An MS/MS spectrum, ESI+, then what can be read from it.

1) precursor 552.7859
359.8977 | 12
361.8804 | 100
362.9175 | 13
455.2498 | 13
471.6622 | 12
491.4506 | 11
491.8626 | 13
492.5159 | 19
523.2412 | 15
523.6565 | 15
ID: Likely inorganic or metal-containing ion. Observed at 1102 s.

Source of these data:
Species: Fungi
Instrument: amaZon X
Study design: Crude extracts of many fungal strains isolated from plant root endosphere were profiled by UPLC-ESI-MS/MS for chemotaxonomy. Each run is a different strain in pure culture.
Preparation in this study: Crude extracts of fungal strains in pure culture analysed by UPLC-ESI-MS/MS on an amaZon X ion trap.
Setting: root endosphere isolate
Method: UPLC-ESI-MS/MS, amaZon X
Material: crude extract of pure fungal culture
Study: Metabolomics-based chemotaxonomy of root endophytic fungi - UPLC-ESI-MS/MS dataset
